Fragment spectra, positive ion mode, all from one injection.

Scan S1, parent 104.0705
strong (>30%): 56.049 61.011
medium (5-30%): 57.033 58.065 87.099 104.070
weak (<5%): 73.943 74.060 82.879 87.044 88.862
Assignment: Ion C4H10NO2+, likely [M+H]+ of C4H9NO2; structure open. (p = 0.85). Retention 817 s. CE 50.
Structure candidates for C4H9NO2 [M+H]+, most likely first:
  (3-aminooxetan-3-yl)methanol, NC1(CO)COC1 0.11
  not listed 0.89
Assigned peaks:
  m/z 56.049 C3H6N+ (loss of CH4O2)
  m/z 57.033 C3H5O+ (loss of CH5NO)
  m/z 58.065 C3H8N+ (loss of CH2O2)
  m/z 104.070 precursor

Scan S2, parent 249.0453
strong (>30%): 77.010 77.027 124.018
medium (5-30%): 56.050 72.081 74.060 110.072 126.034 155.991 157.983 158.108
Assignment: By mass alone: 56.050 C3H6N+. No confident formula. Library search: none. Retention 812 s. CE 50.

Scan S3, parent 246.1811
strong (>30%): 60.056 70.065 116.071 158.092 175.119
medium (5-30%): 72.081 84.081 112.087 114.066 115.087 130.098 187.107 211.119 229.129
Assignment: Ion C11H24N3O3+, likely [M+H]+ of C11H23N3O3; structure open. (p = 0.88) The spectrum may be mixed. Retention 817 s. CE 50.
Assigned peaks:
  m/z 70.065 C4H8N+
  m/z 72.081 C4H10N+
  m/z 84.081 C5H10N+
  m/z 112.087 C5H10N3+
  m/z 114.066 C4H8N3O+
  m/z 115.087 C5H11N2O+
  m/z 116.071 C5H10NO2+
  m/z 130.098 C5H12N3O+
  m/z 158.092 C6H12N3O2+ (loss of C5H12O)
  m/z 187.107 C8H15N2O3+ (loss of C3H9N)

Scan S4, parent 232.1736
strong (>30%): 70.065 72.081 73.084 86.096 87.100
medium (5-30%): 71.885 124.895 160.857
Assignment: Tentatively ValylIsoleucine, CCC(C)C(NC(=O)C(N)C(C)C)C(=O)O or a related isomer (C11H22N2O3, [M+H]+). Class: Carboxylic acids and derivatives. The selected precursor is its M+1 isotope peak. (p = 0.51). Retention 816 s. CE 50.

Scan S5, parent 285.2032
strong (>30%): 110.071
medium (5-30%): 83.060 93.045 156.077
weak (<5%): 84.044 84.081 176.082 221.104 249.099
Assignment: Candidate ion formulas, none certain: C12H25N6O2+ (83% of fragment height). Top candidate: [M+H]+ of C12H24N6O2. Under C12H25N6O2+: peaks explained: 156.077 C6H10N3O2+, 110.071 C5H8N3+, 93.045 C5H5N2+, 83.060 C4H7N2+. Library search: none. The spectrum may be mixed. Retention 816 s. CE 50.

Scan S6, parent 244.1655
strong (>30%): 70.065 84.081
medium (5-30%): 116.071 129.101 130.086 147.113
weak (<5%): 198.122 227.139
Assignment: Tentatively Lysylproline, NCCCCC(N)C(=O)N1CCCC1C(=O)O or a related isomer (C11H21N3O3, [M+H]+). (p = 0.50). Retention 817 s. CE 50.
Structure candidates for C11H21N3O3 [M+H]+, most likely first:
  Lysylproline, NCCCCC(N)C(=O)N1CCCC1C(=O)O 0.17
  prolyllysine, NCCCCC(NC(=O)C1CCCN1)C(=O)O 0.14
  not listed 0.69
Assigned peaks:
  m/z 70.065 C4H8N+
  m/z 84.081 C5H10N+
  m/z 116.071 C5H10NO2+
  m/z 129.101 C6H13N2O+
  m/z 130.086 C6H12NO2+
  m/z 147.113 C6H15N2O2+ (loss of C5H7NO)

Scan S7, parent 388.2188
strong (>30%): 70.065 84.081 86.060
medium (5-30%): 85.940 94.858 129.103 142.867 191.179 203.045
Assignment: Tentative composition C16H30N5O6+. (p = 0.53). Retention 812 s. CE 50.
Assigned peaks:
  m/z 70.065 C4H8N+
  m/z 84.081 C5H10N+
  m/z 86.060 C4H8NO+
  m/z 129.103 C6H13N2O+
  m/z 203.045 C10H7N2O3+

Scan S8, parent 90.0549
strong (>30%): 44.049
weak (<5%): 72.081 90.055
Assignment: Ion C3H8NO2+, likely [M+H]+ of C3H7NO2; structure open. Class: Carboxylic acids and derivatives. This scan alone may not settle the call. (p = 0.92). Retention 812 s. CE 50.
Structure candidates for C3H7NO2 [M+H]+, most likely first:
  Alanine, CC(N)C(=O)O 0.46
  Sarcosine, CNCC(=O)O 0.12
  not listed 0.42
Assigned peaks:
  m/z 44.049 C2H6N+ (loss of CH2O2)
  m/z 90.055 precursor

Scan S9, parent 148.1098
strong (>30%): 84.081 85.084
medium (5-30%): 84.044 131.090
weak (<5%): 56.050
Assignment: By mass alone: 84.081 C5H10N+. Often a marker: 84.081 (lysine or pipecolate immonium); isomers are possible. No confident formula. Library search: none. The spectrum may be mixed. Retention 810 s. CE 50.

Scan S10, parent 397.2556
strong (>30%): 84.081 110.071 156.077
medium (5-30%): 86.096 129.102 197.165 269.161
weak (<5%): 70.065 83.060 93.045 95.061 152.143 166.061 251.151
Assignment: Tentatively CC(C)CC(NC(=O)C(Cc1cnc[nH]1)NC(=O)C(N)CCCCN)C(=O)O or a related isomer (C18H32N6O4, [M+H]+). Class: Polypeptides. (p = 0.53). Retention 815 s. CE 50.
Assigned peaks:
  m/z 83.060 C4H7N2+
  m/z 84.081 C5H10N+
  m/z 86.096 C5H12N+
  m/z 95.061 C5H7N2+
  m/z 110.071 C5H8N3+
  m/z 129.102 C6H13N2O+
  m/z 156.077 C6H10N3O2+
  m/z 197.165 C11H21N2O+
  m/z 269.161 C12H21N4O3+

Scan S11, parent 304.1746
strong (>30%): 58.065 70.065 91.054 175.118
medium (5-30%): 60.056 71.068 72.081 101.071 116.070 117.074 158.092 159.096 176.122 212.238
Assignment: Tentative composition C14H26NO6+. The call may need more than this one scan. (p = 0.66) The spectrum may be mixed. Retention 815 s. CE 50.
Assigned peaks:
  m/z 91.054 C7H7+

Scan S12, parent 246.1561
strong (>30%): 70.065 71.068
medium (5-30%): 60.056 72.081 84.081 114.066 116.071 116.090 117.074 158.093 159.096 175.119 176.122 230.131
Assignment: Ion C9H20N5O3+, likely [M+H]+ of C9H19N5O3; structure open. (p = 0.89). Retention 816 s. CE 50.
Structure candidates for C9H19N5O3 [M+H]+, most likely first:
  Arginylalanine, CC(NC(=O)C(N)CCCNC(=N)N)C(=O)O 0.09
  alanylarginine, CC(N)C(=O)NC(CCCN=C(N)N)C(=O)O 0.07
  not listed 0.84
Assigned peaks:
  m/z 70.065 C4H8N+
  m/z 72.081 C4H10N+
  m/z 84.081 C5H10N+
  m/z 114.066 C4H8N3O+
  m/z 116.071 C5H10NO2+
  m/z 158.093 C6H12N3O2+ (loss of C3H8N2O)
  m/z 175.119 C6H15N4O2+ (loss of C3H5NO)

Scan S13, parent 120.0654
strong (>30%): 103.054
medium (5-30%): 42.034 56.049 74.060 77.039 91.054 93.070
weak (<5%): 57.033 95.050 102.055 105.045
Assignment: Ion formula C4H10NO3+; adduct and structure open. Retention 813 s. CE 50.

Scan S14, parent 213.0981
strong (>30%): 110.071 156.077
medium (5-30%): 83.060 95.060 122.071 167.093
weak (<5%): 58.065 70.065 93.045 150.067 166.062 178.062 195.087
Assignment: Likely Gly-his, NCC(=O)NC(Cc1cnc[nH]1)C(=O)O or a close isomer (C8H12N4O3, [M+H]+). (p = 0.76). Retention 811 s. CE 50.
Structure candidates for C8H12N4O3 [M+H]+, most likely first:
  Gly-his, NCC(=O)NC(Cc1cnc[nH]1)C(=O)O 0.76
  not listed 0.24
Assigned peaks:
  m/z 83.060 C4H7N2+
  m/z 95.060 C5H7N2+
  m/z 110.071 C5H8N3+
  m/z 122.071 C6H8N3+ (loss of C2H5NO3)
  m/z 156.077 C6H10N3O2+ (loss of C2H3NO)
  m/z 167.093 C7H11N4O+ (loss of CH2O2)
  m/z 178.062 C8H8N3O2+ (loss of H2O + NH3)
  m/z 195.087 C8H11N4O2+ (loss of H2O)

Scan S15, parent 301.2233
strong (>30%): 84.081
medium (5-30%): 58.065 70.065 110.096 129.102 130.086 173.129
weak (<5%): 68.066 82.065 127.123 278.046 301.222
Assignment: Ion C14H29N4O3+, likely [M+H]+ of C14H28N4O3; structure open. (p = 0.85). Retention 817 s. CE 50.
Assigned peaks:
  m/z 58.065 C3H8N+
  m/z 70.065 C4H8N+
  m/z 82.065 C5H8N+
  m/z 84.081 C5H10N+
  m/z 110.096 C7H12N+
  m/z 127.123 C7H15N2+
  m/z 129.102 C6H13N2O+
  m/z 130.086 C6H12NO2+
  m/z 173.129 C8H17N2O2+
  m/z 301.222 precursor

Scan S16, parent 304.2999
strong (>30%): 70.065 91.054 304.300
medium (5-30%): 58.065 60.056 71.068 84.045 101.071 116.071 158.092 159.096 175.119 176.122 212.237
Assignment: Ion formula C21H38N+; adduct and structure open. This scan alone may not settle the call. (p = 0.96) The spectrum may be mixed. Retention 816 s. CE 50.
Assigned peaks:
  m/z 58.065 C3H8N+
  m/z 70.065 C4H8N+
  m/z 91.054 C7H7+
  m/z 212.237 C14H30N+ (loss of C7H8)
  m/z 304.300 precursor

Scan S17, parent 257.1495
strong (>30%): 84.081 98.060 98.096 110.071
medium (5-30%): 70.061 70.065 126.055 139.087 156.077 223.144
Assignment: Ion C12H21N2O4+, likely [M+H]+ of C12H20N2O4; structure open. Class: Carboxylic acids and derivatives. (p = 0.71) The spectrum may be mixed. Retention 814 s. CE 50.
Structure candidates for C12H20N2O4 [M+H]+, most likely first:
  CCC(C)C(NC(=O)CN1CCCC1=O)C(=O)O 0.10
  CC(C)CC(NC(=O)C1CCCN1C=O)C(=O)O (in silico) 0.06
  CCC(C)C(NC(=O)C1CCCN1C=O)C(=O)O (in silico) 0.05
  CC(C)CC(NC(=O)CN1CCCC1=O)C(=O)O 0.03
  not listed 0.76
Assigned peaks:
  m/z 70.065 C4H8N+
  m/z 84.081 C5H10N+
  m/z 98.060 C5H8NO+
  m/z 98.096 C6H12N+
  m/z 126.055 C6H8NO2+
  m/z 139.087 C7H11N2O+

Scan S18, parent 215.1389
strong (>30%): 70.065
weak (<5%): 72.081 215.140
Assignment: Tentatively H-Pro-Val-OH, CC(C)C(NC(=O)C1CCCN1)C(=O)O or a related isomer (C10H18N2O3, [M+H]+). Class: Carboxylic acids and derivatives. (p = 0.68). Retention 811 s. CE 50.
Structure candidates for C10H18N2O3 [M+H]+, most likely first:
  H-Pro-Val-OH, CC(C)C(NC(=O)C1CCCN1)C(=O)O 0.33
  not listed 0.67
Assigned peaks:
  m/z 70.065 C4H8N+
  m/z 215.140 precursor

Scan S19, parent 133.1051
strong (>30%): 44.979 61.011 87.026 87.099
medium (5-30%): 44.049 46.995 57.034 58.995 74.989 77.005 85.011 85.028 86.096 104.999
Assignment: Ion formula C6H14NO2+; adduct and structure open. The selected precursor is its M+1 isotope peak. The spectrum may be mixed. Retention 813 s. CE 50.

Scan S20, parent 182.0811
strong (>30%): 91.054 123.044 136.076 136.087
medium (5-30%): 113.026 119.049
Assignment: [M+H]+ of C9H11NO3, probably Tyrosine, NC(Cc1ccc(O)cc1)C(=O)O. (p = 0.89). Retention 812 s. CE 50.
Structure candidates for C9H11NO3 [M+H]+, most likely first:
  Tyrosine, NC(Cc1ccc(O)cc1)C(=O)O 0.89
  not listed 0.11
Assigned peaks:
  m/z 91.054 C7H7+ benzyl/tropylium
  m/z 119.049 C8H7O+ (loss of CH5NO2)
  m/z 123.044 C7H7O2+ (loss of C2H5NO)
  m/z 136.076 C8H10NO+ tyrosine immonium

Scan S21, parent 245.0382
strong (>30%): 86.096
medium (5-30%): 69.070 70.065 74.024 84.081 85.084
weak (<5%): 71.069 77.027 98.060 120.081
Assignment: By mass alone: 74.024 C2H4NO2+. No confident formula. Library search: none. The spectrum may be mixed. Retention 815 s. CE 50.

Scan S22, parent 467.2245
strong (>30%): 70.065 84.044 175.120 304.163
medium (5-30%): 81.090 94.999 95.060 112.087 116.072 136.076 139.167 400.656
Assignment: Tentatively Arg-Glu-Tyr, NC(N)=NCCCC(N)C(=O)NC(CCC(=O)O)C(=O)NC(Cc1ccc(O)cc1)C(=O)O or a related isomer (C20H30N6O7, [M+H]+). (p = 0.52). Retention 816 s. CE 50.
Structure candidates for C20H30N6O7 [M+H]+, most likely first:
  Arg-Glu-Tyr, NC(N)=NCCCC(N)C(=O)NC(CCC(=O)O)C(=O)NC(Cc1ccc(O)cc1)C(=O)O 0.23
  Glu-Arg-Tyr, NC(N)=NCCCC(NC(=O)C(N)CCC(=O)O)C(=O)NC(Cc1ccc(O)cc1)C(=O)O 0.03
  not listed 0.74
Assigned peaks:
  m/z 70.065 C4H8N+
  m/z 84.044 C4H6NO+
  m/z 94.999 C4HNO2+•
  m/z 95.060 C5H7N2+
  m/z 112.087 C5H10N3+
  m/z 136.076 C8H10NO+
  m/z 175.120 C6H15N4O2+

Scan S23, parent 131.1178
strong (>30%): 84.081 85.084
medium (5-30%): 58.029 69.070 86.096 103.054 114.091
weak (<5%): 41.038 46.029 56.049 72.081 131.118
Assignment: Ion formula C6H15N2O+; adduct and structure open. Much of the strong signal is not assigned to this ion. The spectrum may be mixed. Retention 816 s. CE 50.

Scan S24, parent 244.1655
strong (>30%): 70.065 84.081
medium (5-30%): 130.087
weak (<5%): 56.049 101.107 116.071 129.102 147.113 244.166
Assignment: Tentatively Lysylproline, NCCCCC(N)C(=O)N1CCCC1C(=O)O or a related isomer (C11H21N3O3, [M+H]+). Class: Carboxylic acids and derivatives. (p = 0.50). Retention 812 s. CE 50.
Structure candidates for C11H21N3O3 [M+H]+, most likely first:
  Lysylproline, NCCCCC(N)C(=O)N1CCCC1C(=O)O 0.17
  prolyllysine, NCCCCC(NC(=O)C1CCCN1)C(=O)O 0.14
  not listed 0.69
Assigned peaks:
  m/z 70.065 C4H8N+
  m/z 84.081 C5H10N+
  m/z 116.071 C5H10NO2+
  m/z 129.102 C6H13N2O+
  m/z 130.087 C6H12NO2+
  m/z 147.113 C6H15N2O2+ (loss of C5H7NO)
  m/z 244.166 precursor

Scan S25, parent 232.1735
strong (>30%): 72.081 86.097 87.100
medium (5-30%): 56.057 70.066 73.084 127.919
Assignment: Tentatively ValylIsoleucine, CCC(C)C(NC(=O)C(N)C(C)C)C(=O)O or a related isomer (C11H22N2O3, [M+H]+). The selected precursor is its M+1 isotope peak. (p = 0.51). Retention 810 s. CE 50.

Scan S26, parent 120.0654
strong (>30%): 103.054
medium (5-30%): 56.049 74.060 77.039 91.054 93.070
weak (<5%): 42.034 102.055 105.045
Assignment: Ion formula C4H10NO3+; adduct and structure open. Retention 818 s. CE 50.

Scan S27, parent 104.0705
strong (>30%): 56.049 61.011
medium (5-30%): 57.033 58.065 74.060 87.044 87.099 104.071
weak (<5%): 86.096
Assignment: Ion C4H10NO2+, likely [M+H]+ of C4H9NO2; structure open. (p = 0.85). Retention 812 s. CE 50.
Structure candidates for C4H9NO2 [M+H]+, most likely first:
  (3-aminooxetan-3-yl)methanol, NC1(CO)COC1 0.11
  not listed 0.89
Assigned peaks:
  m/z 56.049 C3H6N+ (loss of CH4O2)
  m/z 57.033 C3H5O+ (loss of CH5NO)
  m/z 58.065 C3H8N+ (loss of CH2O2)
  m/z 74.060 C3H8NO+ (loss of CH2O)
  m/z 87.044 C4H7O2+ (loss of NH3)
  m/z 104.071 precursor

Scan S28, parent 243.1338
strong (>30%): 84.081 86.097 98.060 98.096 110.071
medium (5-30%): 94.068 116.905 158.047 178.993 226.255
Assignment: Ion formula C11H19N2O4+; adduct and structure open. This scan alone may not settle the call. (p = 0.97). Retention 814 s. CE 50.
Assigned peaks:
  m/z 84.081 C5H10N+
  m/z 86.097 C5H12N+
  m/z 98.060 C5H8NO+
  m/z 98.096 C6H12N+

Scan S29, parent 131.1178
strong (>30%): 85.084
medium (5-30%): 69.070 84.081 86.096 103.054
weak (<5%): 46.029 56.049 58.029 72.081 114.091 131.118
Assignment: Ion formula C6H15N2O+; adduct and structure open. Much of the strong signal is not assigned to this ion. The spectrum may be mixed. Retention 812 s. CE 50.

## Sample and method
Organism: Escherichia coli
Acquired on: Thermo Orbitrap Exploris 240
Time: 2 h
Strain: clinical isolate
Material: culture supernatant
Treatment: untreated growth control
Study: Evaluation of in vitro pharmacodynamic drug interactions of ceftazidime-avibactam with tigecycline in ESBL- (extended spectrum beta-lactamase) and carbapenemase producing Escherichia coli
